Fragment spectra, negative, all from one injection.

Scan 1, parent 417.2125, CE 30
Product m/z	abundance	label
59.0138	100	C2H3O2-
87.0087	19	C3H3O3-
243.9132	10
79.9355	8
Annotation: Composition C20H33O9-; not identified further. This scan alone may not settle the call. Confidence 0.95. The spectrum may be mixed. It comes off at 11.3 min.

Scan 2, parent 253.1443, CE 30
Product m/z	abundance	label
209.1545	100	C13H21O2- (CO2 lost)
61.9019	13
Annotation: Composition C14H21O4-; not identified further. This scan alone may not settle the call. Confidence 0.98. The spectrum may be mixed. It comes off at 11.3 min.
Possible structures for C14H22O4 [M-H]- (probability): C=C1C(=O)OC(CCCCCCCC)C1C(=O)O, p=11% | something else, p=89%

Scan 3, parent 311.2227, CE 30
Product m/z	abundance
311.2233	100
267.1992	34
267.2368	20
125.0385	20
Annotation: Best ion formula, uncertain: C18H31O4-. This scan alone may not settle the call. The spectrum may be mixed. It comes off at 11.3 min.

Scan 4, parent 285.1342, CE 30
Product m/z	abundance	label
59.0139	100	C2H3O2-
285.1358	46	precursor
267.1966	43
53.9159	29
186.1873	24
Annotation: Best ion formula, uncertain: C14H21O6-. This scan alone may not settle the call. Confidence 0.88. The spectrum may be mixed. It comes off at 11.3 min.

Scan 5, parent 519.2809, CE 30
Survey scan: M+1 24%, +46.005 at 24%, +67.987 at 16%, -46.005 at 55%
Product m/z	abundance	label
59.0140	100	C2H3O2-
113.0610	37	C6H9O2-
203.1962	35
209.2475	34
178.1315	34
Annotation: Best ion formula, uncertain: C25H43O11-. Another ion of the same compound would help confirm this. Confidence 0.62. It comes off at 11.3 min.

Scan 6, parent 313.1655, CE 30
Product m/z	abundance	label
59.0137	100	C2H3O2-
255.1962	28
91.0220	26
87.0087	23	C3H3O3-
313.1670	21	precursor
73.9722	21
255.1648	19
Annotation: Best ion formula, uncertain: C16H25O6-. This scan alone may not settle the call. Confidence 0.80. The spectrum may be mixed. It comes off at 11.3 min.

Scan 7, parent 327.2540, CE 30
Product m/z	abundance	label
327.2543	100	precursor
59.0139	30	C2H3O2-
99.0453	14	C5H7O2-
217.7444	14
65.9373	12
Annotation: Best ion formula, uncertain: C19H35O4-. Confidence 0.85. The spectrum may be mixed. It comes off at 11.3 min.

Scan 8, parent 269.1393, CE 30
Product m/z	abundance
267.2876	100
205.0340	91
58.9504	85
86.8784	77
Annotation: Best ion formula, uncertain: C14H21O5-. This scan alone may not settle the call. The spectrum may be mixed. It comes off at 11.3 min.

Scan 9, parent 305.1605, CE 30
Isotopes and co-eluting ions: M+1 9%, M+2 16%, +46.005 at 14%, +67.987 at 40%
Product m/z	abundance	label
59.0137	100	C2H3O2-
113.0608	26	C6H9O2-
186.0190	20
62.8933	18
115.1370	17
Annotation: Composition C14H25O7-; not identified further. This scan alone may not settle the call. Confidence 0.95. It comes off at 11.3 min.

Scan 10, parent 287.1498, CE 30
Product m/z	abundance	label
59.0138	100	C2H3O2-
227.9738	12
203.9736	9
87.0088	5	C3H3O3-
185.9619	5
Annotation: Best ion formula, uncertain: C14H23O6-. Confidence 0.57. The spectrum may be mixed. It comes off at 11.3 min.

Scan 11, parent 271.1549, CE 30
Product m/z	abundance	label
59.0139	100	C2H3O2-
87.0089	83	C3H3O3-
271.1548	76	precursor
213.1480	59
Annotation: Best ion formula, uncertain: C14H23O5-. Confidence 0.62. The spectrum may be mixed. It comes off at 11.3 min.

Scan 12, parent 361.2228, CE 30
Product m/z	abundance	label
59.0139	100	C2H3O2-
73.0295	14	C3H5O2-
205.8114	14
92.0266	13	C6H4O-•
112.0761	11
Annotation: Best ion formula, uncertain: C18H33O7-. Confidence 0.85. The spectrum may be mixed. It comes off at 11.3 min.

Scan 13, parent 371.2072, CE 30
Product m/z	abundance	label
59.0137	100	C2H3O2-
371.2107	43	precursor
353.2682	26
87.0089	22	C3H3O3-
150.8835	21
98.9047	21
137.1736	20
Annotation: Composition C19H31O7-; not identified further. This scan alone may not settle the call. Confidence 0.94. The spectrum may be mixed. It comes off at 11.3 min.

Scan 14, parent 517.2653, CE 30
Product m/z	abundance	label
59.0138	100	C2H3O2-
113.0611	36	C6H9O2-
97.0659	32	C6H9O-
226.9018	23
Annotation: Best ion formula, uncertain: C25H41O11-. This scan alone may not settle the call. Confidence 0.71. The spectrum may be mixed. It comes off at 11.3 min.

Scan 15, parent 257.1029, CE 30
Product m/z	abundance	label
257.1032	100	precursor
87.0088	51	C3H3O3-
153.0923	34	C9H13O2-
134.1302	29
59.0137	29	C2H3O2-
242.2799	27
209.2142	27
Annotation: Best ion formula, uncertain: C12H17O6-. Confidence 0.65. The spectrum may be mixed. It comes off at 11.3 min.

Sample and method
Source: Caenorhabditis elegans
Instrument: Thermo Orbitrap ID-X Tribrid
Preparation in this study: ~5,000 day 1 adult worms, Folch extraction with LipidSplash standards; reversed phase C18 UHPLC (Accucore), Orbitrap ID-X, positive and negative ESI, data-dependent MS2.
This injection: time: day 1 adult; method: negative mode lipidomics, C18; material: whole worms (day 1 adults); medium: NGM plates with OP50, 51 mM NaCl; genotype: osm-8(dr170) mutant
Data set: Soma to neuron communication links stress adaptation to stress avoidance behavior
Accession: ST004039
